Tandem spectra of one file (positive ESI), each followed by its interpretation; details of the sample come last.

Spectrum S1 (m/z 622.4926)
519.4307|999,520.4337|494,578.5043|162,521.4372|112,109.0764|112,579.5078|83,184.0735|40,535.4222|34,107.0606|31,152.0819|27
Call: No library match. Formula: undetermined. Precursor loses CO2 to 578.5043. By mass alone: 109.0764 C6H9N2+. Retention time: 17.5 min.

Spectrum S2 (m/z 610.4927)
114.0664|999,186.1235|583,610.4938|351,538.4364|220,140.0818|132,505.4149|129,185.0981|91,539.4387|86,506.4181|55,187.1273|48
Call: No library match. Formula: undetermined. By mass alone: 140.0818 C6H10N3O+, 114.0664 C4H8N3O+. Retention time: 17.5 min.

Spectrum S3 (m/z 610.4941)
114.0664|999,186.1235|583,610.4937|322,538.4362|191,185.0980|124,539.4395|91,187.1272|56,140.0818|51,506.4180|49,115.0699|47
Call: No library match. Formula: undetermined. By mass alone: 140.0818 C6H10N3O+, 114.0664 C4H8N3O+. Retention time: 17.4 min.

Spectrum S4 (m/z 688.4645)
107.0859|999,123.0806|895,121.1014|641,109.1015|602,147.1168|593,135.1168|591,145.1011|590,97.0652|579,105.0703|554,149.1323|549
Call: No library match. Formula: undetermined. By mass alone: 147.1168 C11H15+, 145.1011 C11H13+, 135.1168 C10H15+, 121.1014 C9H13+, 109.1015 C8H13+, 107.0859 C8H11+, 105.0703 C8H9+, 97.0652 C6H9O+. Retention time: 17.5 min.

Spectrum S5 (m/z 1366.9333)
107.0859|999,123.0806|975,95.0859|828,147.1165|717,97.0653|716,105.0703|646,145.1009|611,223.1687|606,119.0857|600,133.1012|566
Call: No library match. Formula: undetermined. By mass alone: 133.1012 C10H13+, 119.0857 C9H11+, 107.0859 C8H11+, 105.0703 C8H9+, 97.0653 C6H9O+, 95.0859 C7H11+. Retention time: 17.5 min.

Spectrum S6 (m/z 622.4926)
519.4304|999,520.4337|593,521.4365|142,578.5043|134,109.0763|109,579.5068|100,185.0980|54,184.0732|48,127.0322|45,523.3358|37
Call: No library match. Formula: undetermined. Precursor loses CO2 to 578.5043. By mass alone: 109.0763 C6H9N2+. Retention time: 17.5 min.

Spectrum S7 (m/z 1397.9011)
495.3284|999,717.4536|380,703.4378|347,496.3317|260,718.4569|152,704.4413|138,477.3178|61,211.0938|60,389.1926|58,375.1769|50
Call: Tentatively swinholide B, COC1CC(C)OC(CCC(C)C(O)C(C)C2OC(=O)C=CC(C)=CCC(O)CC3C=CCC(CC(OC)C(C)C(O)CC(O)C(C)C(C(C)C(O)C(C)CCC4CC(OC)CC(C)O4)OC(=O)C=CC(C)=CCC(O)CC4C=CCC(CC(OC)CC(O)CC(O)C2C)O4)O3)C1 or a related isomer (C77H130O20, [M+Na]+). Retention time: 17.4 min.

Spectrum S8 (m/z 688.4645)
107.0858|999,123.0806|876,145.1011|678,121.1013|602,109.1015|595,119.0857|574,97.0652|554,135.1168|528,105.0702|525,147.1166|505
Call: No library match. Formula: undetermined. By mass alone: 145.1011 C11H13+, 135.1168 C10H15+, 121.1013 C9H13+, 119.0857 C9H11+, 109.1015 C8H13+, 107.0858 C8H11+, 105.0702 C8H9+, 97.0652 C6H9O+. Retention time: 17.5 min.

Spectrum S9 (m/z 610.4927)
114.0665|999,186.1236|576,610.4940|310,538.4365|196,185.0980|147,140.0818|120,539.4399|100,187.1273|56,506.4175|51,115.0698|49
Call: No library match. Formula: undetermined. By mass alone: 140.0818 C6H10N3O+, 114.0665 C4H8N3O+. Retention time: 17.5 min.

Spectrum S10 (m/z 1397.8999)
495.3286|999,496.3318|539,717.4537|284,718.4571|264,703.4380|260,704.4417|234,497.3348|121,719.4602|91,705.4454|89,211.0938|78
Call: Tentatively swinholide B, COC1CC(C)OC(CCC(C)C(O)C(C)C2OC(=O)C=CC(C)=CCC(O)CC3C=CCC(CC(OC)C(C)C(O)CC(O)C(C)C(C(C)C(O)C(C)CCC4CC(OC)CC(C)O4)OC(=O)C=CC(C)=CCC(O)CC4C=CCC(CC(OC)CC(O)CC(O)C2C)O4)O3)C1 or a related isomer (C77H130O20, [M+Na]+). (p = 0.51). Retention time: 17.5 min.
Annotated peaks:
496.3318 C33H45NaO2+•
495.3286 C35H43O2+

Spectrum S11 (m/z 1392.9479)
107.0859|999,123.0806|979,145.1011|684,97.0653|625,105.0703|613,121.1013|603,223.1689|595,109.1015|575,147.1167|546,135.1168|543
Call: Ion C77H134NO20+, likely [M+NH4]+ of C77H130O20; structure open. (p = 0.75). Retention time: 17.5 min.
Annotated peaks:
147.1167 C11H15+
145.1011 C11H13+
135.1168 C10H15+
123.0806 C8H11O+
121.1013 C9H13+
109.1015 C8H13+
107.0859 C8H11+
105.0703 C8H9+
97.0653 C6H9O+

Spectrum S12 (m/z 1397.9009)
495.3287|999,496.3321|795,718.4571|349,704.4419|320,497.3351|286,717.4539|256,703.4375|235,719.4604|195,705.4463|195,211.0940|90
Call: Tentatively swinholide B, COC1CC(C)OC(CCC(C)C(O)C(C)C2OC(=O)C=CC(C)=CCC(O)CC3C=CCC(CC(OC)C(C)C(O)CC(O)C(C)C(C(C)C(O)C(C)CCC4CC(OC)CC(C)O4)OC(=O)C=CC(C)=CCC(O)CC4C=CCC(CC(OC)CC(O)CC(O)C2C)O4)O3)C1 or a related isomer (C77H130O20, [M+Na]+). Retention time: 17.4 min.

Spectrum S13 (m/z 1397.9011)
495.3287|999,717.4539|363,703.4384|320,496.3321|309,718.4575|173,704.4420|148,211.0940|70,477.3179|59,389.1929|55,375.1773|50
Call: Tentatively swinholide B, COC1CC(C)OC(CCC(C)C(O)C(C)C2OC(=O)C=CC(C)=CCC(O)CC3C=CCC(CC(OC)C(C)C(O)CC(O)C(C)C(C(C)C(O)C(C)CCC4CC(OC)CC(C)O4)OC(=O)C=CC(C)=CCC(O)CC4C=CCC(CC(OC)CC(O)CC(O)C2C)O4)O3)C1 or a related isomer (C77H130O20, [M+Na]+). Retention time: 17.4 min.

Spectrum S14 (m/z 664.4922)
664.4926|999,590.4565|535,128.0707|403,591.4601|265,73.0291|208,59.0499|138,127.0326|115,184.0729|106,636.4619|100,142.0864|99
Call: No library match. Formula: undetermined. Precursor loses C2H4 to 636.4619. By mass alone: 73.0291 C3H5O2+, 59.0499 C3H7O+. Retention time: 17.4 min.

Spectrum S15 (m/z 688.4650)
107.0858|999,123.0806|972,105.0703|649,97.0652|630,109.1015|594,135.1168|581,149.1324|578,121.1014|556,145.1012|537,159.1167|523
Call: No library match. Formula: undetermined. By mass alone: 149.1324 C11H17+, 145.1012 C11H13+, 135.1168 C10H15+, 121.1014 C9H13+, 109.1015 C8H13+, 107.0858 C8H11+, 105.0703 C8H9+, 97.0652 C6H9O+. Retention time: 17.4 min.

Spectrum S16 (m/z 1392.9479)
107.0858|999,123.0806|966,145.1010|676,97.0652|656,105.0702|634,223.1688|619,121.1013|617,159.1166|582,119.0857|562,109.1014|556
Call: Ion C77H134NO20+, likely [M+NH4]+ of C77H130O20; structure open. (p = 0.75). Retention time: 17.5 min.
Annotated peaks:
159.1166 C12H15+
145.1010 C11H13+
123.0806 C8H11O+
121.1013 C9H13+
119.0857 C9H11+
109.1014 C8H13+
107.0858 C8H11+
105.0702 C8H9+
97.0652 C6H9O+

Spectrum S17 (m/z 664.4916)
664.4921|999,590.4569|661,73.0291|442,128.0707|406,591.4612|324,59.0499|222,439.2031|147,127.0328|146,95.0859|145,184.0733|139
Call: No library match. Formula: undetermined. By mass alone: 95.0859 C7H11+, 73.0291 C3H5O2+, 59.0499 C3H7O+. Retention time: 17.5 min.

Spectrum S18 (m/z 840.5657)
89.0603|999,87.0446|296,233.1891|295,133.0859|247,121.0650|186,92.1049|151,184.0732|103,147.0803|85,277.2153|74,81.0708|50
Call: [M+NH4]+ of C42H78O15, probably Triton X-100.14, CC(C)(C)CC(C)(C)c1ccc(OCCOCCOCCOCCOCCOCCOCCOCCOCCOCCOCCOCCOCCOCCO)cc1. (p = 0.73). Retention time: 17.5 min.
Annotated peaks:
184.0732 C9H12O4+•
147.0803 C10H11O+
133.0859 C6H13O3+
121.0650 C8H9O+
89.0603 C4H9O2+
87.0446 C4H7O2+
81.0708 C6H9+
Possible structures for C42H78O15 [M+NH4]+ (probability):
73% Triton X-100.14, CC(C)(C)CC(C)(C)c1ccc(OCCOCCOCCOCCOCCOCCOCCOCCOCCOCCOCCOCCOCCOCCO)cc1
3% CCCCCCCCc1ccc(OCCOCCOCCOCCOCCOCCOCCOCCOCCOCCOCCOCCOCCOCCO)cc1
24% something else

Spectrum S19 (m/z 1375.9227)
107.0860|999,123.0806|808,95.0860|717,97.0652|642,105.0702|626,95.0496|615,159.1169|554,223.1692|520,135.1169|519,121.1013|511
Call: Tentatively Swinholide B, COC1CC(O)CC(O)C(C)C(C(C)C(O)C(C)CCC2CC(OC)CC(C)O2)OC(=O)C=CC(C)=CCC(O)CC2CC=CC(CC(OC)C(C)C(O)CC(O)C(C)C(C(C)C(O)C(C)CCC3CC(OC)CC(C)O3)OC(=O)C=CC(C)=CCC(O)CC3CC=CC(C1)O3)O2 or a related isomer (C77H130O20, [M+H]+). (p = 0.51). Retention time: 17.5 min.
Annotated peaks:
223.1692 C14H23O2+
159.1169 C12H15+
135.1169 C10H15+
123.0806 C8H11O+
121.1013 C9H13+
107.0860 C8H11+
105.0702 C8H9+
97.0652 C6H9O+
95.0860 C7H11+
95.0496 C6H7O+

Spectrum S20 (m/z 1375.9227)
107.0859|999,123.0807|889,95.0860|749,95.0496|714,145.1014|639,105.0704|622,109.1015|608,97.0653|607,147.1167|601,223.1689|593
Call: Tentatively Swinholide B, COC1CC(O)CC(O)C(C)C(C(C)C(O)C(C)CCC2CC(OC)CC(C)O2)OC(=O)C=CC(C)=CCC(O)CC2CC=CC(CC(OC)C(C)C(O)CC(O)C(C)C(C(C)C(O)C(C)CCC3CC(OC)CC(C)O3)OC(=O)C=CC(C)=CCC(O)CC3CC=CC(C1)O3)O2 or a related isomer (C77H130O20, [M+H]+). (p = 0.51). Retention time: 17.4 min.
Annotated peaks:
147.1167 C11H15+
145.1014 C11H13+
123.0807 C8H11O+
109.1015 C8H13+
107.0859 C8H11+
105.0704 C8H9+
97.0653 C6H9O+
95.0860 C7H11+
95.0496 C6H7O+

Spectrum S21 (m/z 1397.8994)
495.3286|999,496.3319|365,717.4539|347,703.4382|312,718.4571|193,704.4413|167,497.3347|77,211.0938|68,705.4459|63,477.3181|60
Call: Tentatively swinholide B, COC1CC(C)OC(CCC(C)C(O)C(C)C2OC(=O)C=CC(C)=CCC(O)CC3C=CCC(CC(OC)C(C)C(O)CC(O)C(C)C(C(C)C(O)C(C)CCC4CC(OC)CC(C)O4)OC(=O)C=CC(C)=CCC(O)CC4C=CCC(CC(OC)CC(O)CC(O)C2C)O4)O3)C1 or a related isomer (C77H130O20, [M+Na]+). (p = 0.51). Retention time: 17.5 min.
Annotated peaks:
495.3286 C35H43O2+
477.3181 C35H41O+

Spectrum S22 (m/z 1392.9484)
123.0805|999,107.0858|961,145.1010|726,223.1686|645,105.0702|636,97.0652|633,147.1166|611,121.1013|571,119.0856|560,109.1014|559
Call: Ion C77H134NO20+, likely [M+NH4]+ of C77H130O20; structure open. (p = 0.75). Retention time: 17.5 min.
Annotated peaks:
147.1166 C11H15+
145.1010 C11H13+
123.0805 C8H11O+
121.1013 C9H13+
119.0856 C9H11+
109.1014 C8H13+
107.0858 C8H11+
105.0702 C8H9+
97.0652 C6H9O+

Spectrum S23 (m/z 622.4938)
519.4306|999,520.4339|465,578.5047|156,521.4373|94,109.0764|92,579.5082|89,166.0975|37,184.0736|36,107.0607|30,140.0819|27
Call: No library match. Formula: undetermined. Precursor loses CO2 to 578.5047. By mass alone: 109.0764 C6H9N2+. Retention time: 17.4 min.

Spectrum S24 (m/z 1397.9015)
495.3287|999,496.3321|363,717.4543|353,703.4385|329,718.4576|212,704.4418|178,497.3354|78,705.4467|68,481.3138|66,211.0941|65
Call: Tentatively swinholide B, COC1CC(C)OC(CCC(C)C(O)C(C)C2OC(=O)C=CC(C)=CCC(O)CC3C=CCC(CC(OC)C(C)C(O)CC(O)C(C)C(C(C)C(O)C(C)CCC4CC(OC)CC(C)O4)OC(=O)C=CC(C)=CCC(O)CC4C=CCC(CC(OC)CC(O)CC(O)C2C)O4)O3)C1 or a related isomer (C77H130O20, [M+Na]+). (p = 0.51). Retention time: 17.4 min.
Annotated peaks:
495.3287 C35H43O2+
211.0941 C9H16NaO4+

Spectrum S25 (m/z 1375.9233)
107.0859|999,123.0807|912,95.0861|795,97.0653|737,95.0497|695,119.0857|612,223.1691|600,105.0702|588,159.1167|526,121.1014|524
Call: Ion C77H131O20+, likely [M+H]+ of C77H130O20; structure open. (p = 0.81). Retention time: 17.4 min.
Annotated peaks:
159.1167 C12H15+
123.0807 C8H11O+
121.1014 C9H13+
119.0857 C9H11+
107.0859 C8H11+
105.0702 C8H9+
97.0653 C6H9O+
95.0861 C7H11+
95.0497 C6H7O+
Possible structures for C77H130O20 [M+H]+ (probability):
8% COC1CC(C)OC(CCC(C)C(O)C(C)C2CC(O)CC(O)C(C)C(OC)CC3CC=CC(CC(O)CC=C(C)C=CC(=O)OC(C(C)CCC4CC(OC)CC(C)O4)C(C)C(O)C(C)C(O)CC(O)C(C)C(OC)CC4CC=CC(CC(O)CC=C(C)C=CC(=O)O2)O4)O3)C1
6% swinholide B, COC1CC(C)OC(CCC(C)C(O)C(C)C2OC(=O)C=CC(C)=CCC(O)CC3C=CCC(CC(OC)C(C)C(O)CC(O)C(C)C(C(C)C(O)C(C)CCC4CC(OC)CC(C)O4)OC(=O)C=CC(C)=CCC(O)CC4C=CCC(CC(OC)CC(O)CC(O)C2C)O4)O3)C1
4% swinholide G, COC1CC(C)OC(CCC(C)C(O)C(C)C2CC(O)CC(O)C(C)C(OC)CC3CC=CC(CC(O)CC=C(C)C=CC(=O)OC(C(C)C(O)C(C)CCC4CC(OC)CC(C)O4)C(C)C(O)CC(O)C(C)C(OC)CC4CC=CC(CC(O)CC=C(C)C=CC(=O)O2)O4)O3)C1
82% something else

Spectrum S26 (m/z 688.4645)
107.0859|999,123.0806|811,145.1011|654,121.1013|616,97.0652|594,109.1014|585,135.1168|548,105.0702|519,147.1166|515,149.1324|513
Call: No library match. Formula: undetermined. By mass alone: 149.1324 C11H17+, 145.1011 C11H13+, 135.1168 C10H15+, 121.1013 C9H13+, 109.1014 C8H13+, 107.0859 C8H11+, 105.0702 C8H9+, 97.0652 C6H9O+. Retention time: 17.4 min.

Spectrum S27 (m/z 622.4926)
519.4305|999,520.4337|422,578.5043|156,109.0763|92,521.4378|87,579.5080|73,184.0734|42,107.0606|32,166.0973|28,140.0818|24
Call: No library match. Formula: undetermined. Precursor loses CO2 to 578.5043. By mass alone: 109.0763 C6H9N2+. Retention time: 17.5 min.

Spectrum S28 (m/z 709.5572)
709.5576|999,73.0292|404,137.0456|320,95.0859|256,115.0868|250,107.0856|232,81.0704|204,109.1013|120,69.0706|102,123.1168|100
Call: Ion C40H78NaO8+, likely [M+Na]+ of C40H78O8; structure open. Another ion of the same compound would help confirm this. (p = 0.89). Retention time: 17.4 min.
Annotated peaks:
709.5576 precursor
137.0456 C4H9O5+
123.1168 C9H15+
109.1013 C8H13+
107.0856 C8H11+
95.0859 C7H11+
81.0704 C6H9+
73.0292 C3H5O2+
69.0706 C5H9+

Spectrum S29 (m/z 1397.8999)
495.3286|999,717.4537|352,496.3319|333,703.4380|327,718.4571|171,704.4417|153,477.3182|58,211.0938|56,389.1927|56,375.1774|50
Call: Tentatively swinholide B, COC1CC(C)OC(CCC(C)C(O)C(C)C2OC(=O)C=CC(C)=CCC(O)CC3C=CCC(CC(OC)C(C)C(O)CC(O)C(C)C(C(C)C(O)C(C)CCC4CC(OC)CC(C)O4)OC(=O)C=CC(C)=CCC(O)CC4C=CCC(CC(OC)CC(O)CC(O)C2C)O4)O3)C1 or a related isomer (C77H130O20, [M+Na]+). Retention time: 17.5 min.

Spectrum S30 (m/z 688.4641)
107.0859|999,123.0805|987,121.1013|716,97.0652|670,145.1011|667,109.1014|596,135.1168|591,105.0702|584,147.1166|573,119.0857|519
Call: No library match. Formula: undetermined. By mass alone: 145.1011 C11H13+, 135.1168 C10H15+, 121.1013 C9H13+, 119.0857 C9H11+, 109.1014 C8H13+, 107.0859 C8H11+, 105.0702 C8H9+, 97.0652 C6H9O+. Retention time: 17.5 min.

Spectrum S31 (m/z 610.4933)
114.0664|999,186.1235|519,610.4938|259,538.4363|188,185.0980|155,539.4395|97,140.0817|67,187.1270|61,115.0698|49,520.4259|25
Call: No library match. Formula: undetermined. By mass alone: 140.0817 C6H10N3O+, 114.0664 C4H8N3O+. Retention time: 17.4 min.

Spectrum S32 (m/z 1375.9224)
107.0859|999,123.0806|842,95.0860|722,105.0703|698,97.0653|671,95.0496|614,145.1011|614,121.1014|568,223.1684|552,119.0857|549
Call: Ion C77H131O20+, likely [M+H]+ of C77H130O20; structure open. (p = 0.81). Retention time: 17.5 min.
Annotated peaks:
145.1011 C11H13+
123.0806 C8H11O+
121.1014 C9H13+
119.0857 C9H11+
107.0859 C8H11+
105.0703 C8H9+
97.0653 C6H9O+
95.0860 C7H11+
95.0496 C6H7O+
Possible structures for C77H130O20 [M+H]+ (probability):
8% COC1CC(C)OC(CCC(C)C(O)C(C)C2CC(O)CC(O)C(C)C(OC)CC3CC=CC(CC(O)CC=C(C)C=CC(=O)OC(C(C)CCC4CC(OC)CC(C)O4)C(C)C(O)C(C)C(O)CC(O)C(C)C(OC)CC4CC=CC(CC(O)CC=C(C)C=CC(=O)O2)O4)O3)C1
6% swinholide B, COC1CC(C)OC(CCC(C)C(O)C(C)C2OC(=O)C=CC(C)=CCC(O)CC3C=CCC(CC(OC)C(C)C(O)CC(O)C(C)C(C(C)C(O)C(C)CCC4CC(OC)CC(C)O4)OC(=O)C=CC(C)=CCC(O)CC4C=CCC(CC(OC)CC(O)CC(O)C2C)O4)O3)C1
4% swinholide G, COC1CC(C)OC(CCC(C)C(O)C(C)C2CC(O)CC(O)C(C)C(OC)CC3CC=CC(CC(O)CC=C(C)C=CC(=O)OC(C(C)C(O)C(C)CCC4CC(OC)CC(C)O4)C(C)C(O)CC(O)C(C)C(OC)CC4CC=CC(CC(O)CC=C(C)C=CC(=O)O2)O4)O3)C1
82% something else

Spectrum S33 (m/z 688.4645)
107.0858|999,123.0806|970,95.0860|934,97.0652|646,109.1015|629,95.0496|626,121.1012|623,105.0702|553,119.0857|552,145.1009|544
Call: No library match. Formula: undetermined. By mass alone: 121.1012 C9H13+, 119.0857 C9H11+, 109.1015 C8H13+, 107.0858 C8H11+, 105.0702 C8H9+, 97.0652 C6H9O+, 95.0860 C7H11+, 95.0496 C6H7O+. Retention time: 17.4 min.

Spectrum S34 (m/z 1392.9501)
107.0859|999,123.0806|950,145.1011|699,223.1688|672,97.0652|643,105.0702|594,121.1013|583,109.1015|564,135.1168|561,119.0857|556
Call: Ion C77H134NO20+, likely [M+NH4]+ of C77H130O20; structure open. (p = 0.75). Retention time: 17.4 min.
Annotated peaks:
145.1011 C11H13+
135.1168 C10H15+
123.0806 C8H11O+
121.1013 C9H13+
119.0857 C9H11+
109.1015 C8H13+
107.0859 C8H11+
105.0702 C8H9+
97.0652 C6H9O+

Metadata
Sample origin: Theonella swinhoei
Mass spectrometer: Q Exactive
Preparation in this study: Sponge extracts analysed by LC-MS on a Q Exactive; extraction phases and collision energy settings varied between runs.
Material: sponge tissue
Data set: Theonella swinhoei (white chemotype)
Accession: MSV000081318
